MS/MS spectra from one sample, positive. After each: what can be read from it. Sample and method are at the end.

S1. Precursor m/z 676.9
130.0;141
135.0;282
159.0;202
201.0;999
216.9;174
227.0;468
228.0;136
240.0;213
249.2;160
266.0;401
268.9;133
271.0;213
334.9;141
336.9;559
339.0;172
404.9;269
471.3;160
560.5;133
Reads as inorganic or metal-containing ion. Elutes at 10.8 min.

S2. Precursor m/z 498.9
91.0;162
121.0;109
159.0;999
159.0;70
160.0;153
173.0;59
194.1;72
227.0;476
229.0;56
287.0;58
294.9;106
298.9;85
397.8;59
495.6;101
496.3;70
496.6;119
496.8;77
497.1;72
Reads as inorganic or metal-containing ion. Elutes at 10.8 min.

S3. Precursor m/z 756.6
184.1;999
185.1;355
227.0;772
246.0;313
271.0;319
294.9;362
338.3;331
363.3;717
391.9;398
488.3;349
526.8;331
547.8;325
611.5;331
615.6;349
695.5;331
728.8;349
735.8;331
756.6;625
Ion formula probably C42H79NO8P+. This scan alone may not settle the call. Elutes at 10.1 min.

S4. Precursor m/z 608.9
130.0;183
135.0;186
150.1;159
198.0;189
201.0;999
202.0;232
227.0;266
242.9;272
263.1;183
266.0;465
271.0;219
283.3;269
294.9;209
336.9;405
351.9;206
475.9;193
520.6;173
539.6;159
Reads as inorganic or metal-containing ion. Elutes at 10.7 min.

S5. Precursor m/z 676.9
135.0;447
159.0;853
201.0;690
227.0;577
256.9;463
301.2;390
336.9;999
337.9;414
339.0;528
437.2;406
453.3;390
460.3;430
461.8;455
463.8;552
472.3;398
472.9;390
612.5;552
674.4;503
Reads as inorganic or metal-containing ion. Elutes at 10.0 min.

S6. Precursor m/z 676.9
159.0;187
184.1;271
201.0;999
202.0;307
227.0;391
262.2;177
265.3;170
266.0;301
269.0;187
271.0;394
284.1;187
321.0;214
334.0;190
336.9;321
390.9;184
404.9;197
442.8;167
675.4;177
Reads as inorganic or metal-containing ion. Elutes at 10.0 min.

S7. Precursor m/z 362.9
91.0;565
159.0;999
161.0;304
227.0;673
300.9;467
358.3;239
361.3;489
Reads as inorganic or metal-containing ion. Elutes at 10.0 min.

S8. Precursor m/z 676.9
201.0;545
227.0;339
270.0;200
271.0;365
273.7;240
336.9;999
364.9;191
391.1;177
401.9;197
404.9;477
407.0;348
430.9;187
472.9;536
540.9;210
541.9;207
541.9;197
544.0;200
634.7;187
Reads as inorganic or metal-containing ion. Elutes at 10.7 min.

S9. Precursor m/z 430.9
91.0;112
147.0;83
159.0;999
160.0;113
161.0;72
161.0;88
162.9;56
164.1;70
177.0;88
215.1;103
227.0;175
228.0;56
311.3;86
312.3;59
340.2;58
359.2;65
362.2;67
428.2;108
Reads as inorganic or metal-containing ion. This scan alone may not settle the call. Elutes at 10.8 min.

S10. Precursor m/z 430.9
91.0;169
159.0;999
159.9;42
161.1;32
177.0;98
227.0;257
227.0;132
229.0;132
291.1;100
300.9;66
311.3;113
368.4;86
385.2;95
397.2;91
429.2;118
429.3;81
Reads as inorganic or metal-containing ion. Elutes at 10.3 min.

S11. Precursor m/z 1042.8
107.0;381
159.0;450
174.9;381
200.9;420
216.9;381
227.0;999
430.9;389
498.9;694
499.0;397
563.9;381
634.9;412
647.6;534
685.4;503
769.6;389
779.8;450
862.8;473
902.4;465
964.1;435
Ion formula probably C64H109NNaO8+. This ion alone may not settle the call. Elutes at 10.8 min.

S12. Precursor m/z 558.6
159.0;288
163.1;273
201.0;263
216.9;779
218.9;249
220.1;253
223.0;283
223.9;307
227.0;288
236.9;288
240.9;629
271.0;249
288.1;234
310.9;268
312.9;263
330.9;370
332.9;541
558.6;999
Reads as inorganic or metal-containing ion. Elutes at 10.0 min.

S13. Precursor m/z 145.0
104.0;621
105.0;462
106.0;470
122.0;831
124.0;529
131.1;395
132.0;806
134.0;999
Reads as inorganic or metal-containing ion. Elutes at 10.3 min.

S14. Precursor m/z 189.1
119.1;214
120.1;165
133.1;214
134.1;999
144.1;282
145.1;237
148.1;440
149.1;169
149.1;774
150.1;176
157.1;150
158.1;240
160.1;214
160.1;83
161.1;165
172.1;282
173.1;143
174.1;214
Composition C12H17N2+; not identified further. This scan alone may not settle the call. Elutes at 10.5 min.

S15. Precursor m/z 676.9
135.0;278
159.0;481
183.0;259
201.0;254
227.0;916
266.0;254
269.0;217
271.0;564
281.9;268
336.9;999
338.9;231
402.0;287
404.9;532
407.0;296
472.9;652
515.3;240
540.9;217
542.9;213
Reads as inorganic or metal-containing ion. Elutes at 10.7 min.

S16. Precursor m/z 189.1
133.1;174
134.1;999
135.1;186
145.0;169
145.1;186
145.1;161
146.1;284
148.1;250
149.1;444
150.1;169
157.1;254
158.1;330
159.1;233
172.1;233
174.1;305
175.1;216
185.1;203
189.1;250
Composition C12H17N2+; not identified further. This scan alone may not settle the call. Elutes at 10.5 min.

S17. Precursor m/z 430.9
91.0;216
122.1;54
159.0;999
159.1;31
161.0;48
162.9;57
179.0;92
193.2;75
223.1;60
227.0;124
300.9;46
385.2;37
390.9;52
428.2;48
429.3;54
Reads as inorganic or metal-containing ion. Elutes at 10.8 min.

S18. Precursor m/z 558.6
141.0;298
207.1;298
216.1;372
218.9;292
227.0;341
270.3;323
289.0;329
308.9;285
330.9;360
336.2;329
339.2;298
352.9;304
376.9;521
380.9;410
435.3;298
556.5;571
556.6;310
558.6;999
Reads as inorganic or metal-containing ion. Elutes at 10.1 min.

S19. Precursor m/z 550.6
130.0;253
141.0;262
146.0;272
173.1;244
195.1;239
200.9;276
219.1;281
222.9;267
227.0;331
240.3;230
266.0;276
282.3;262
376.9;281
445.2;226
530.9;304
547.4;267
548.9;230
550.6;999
Reads as inorganic or metal-containing ion. Elutes at 10.5 min.

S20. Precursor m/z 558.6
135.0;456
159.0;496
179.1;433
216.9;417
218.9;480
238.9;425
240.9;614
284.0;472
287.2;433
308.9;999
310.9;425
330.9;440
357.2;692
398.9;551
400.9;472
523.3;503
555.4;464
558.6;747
Reads as inorganic or metal-containing ion. Elutes at 9.9 min.

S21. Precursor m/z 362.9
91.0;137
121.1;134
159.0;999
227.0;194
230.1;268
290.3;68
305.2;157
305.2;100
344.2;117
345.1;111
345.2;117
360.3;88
Reads as inorganic or metal-containing ion. This scan alone may not settle the call. Elutes at 10.6 min.

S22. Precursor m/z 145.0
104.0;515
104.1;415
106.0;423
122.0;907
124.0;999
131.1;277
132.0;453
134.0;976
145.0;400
Reads as inorganic or metal-containing ion. Elutes at 10.3 min.

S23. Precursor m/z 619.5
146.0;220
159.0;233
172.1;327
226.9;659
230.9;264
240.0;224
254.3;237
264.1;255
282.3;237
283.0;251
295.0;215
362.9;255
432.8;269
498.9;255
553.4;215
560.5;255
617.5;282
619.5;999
Reads as inorganic or metal-containing ion. Elutes at 11.0 min.

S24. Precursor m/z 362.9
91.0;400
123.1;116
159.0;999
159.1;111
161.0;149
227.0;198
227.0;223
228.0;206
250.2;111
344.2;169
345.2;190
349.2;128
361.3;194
Reads as inorganic or metal-containing ion. This scan alone may not settle the call. Elutes at 10.0 min.

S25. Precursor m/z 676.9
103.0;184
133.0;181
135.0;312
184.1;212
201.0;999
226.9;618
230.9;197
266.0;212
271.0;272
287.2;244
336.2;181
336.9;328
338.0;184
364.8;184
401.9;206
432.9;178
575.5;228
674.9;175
Reads as inorganic or metal-containing ion. Elutes at 10.0 min.

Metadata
Organism: Homo sapiens
Instrument: maXis
Method: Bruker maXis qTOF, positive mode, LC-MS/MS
Extract: ethyl acetate then methanol
Clinical group: cystic fibrosis
Material: sputum
Dataset: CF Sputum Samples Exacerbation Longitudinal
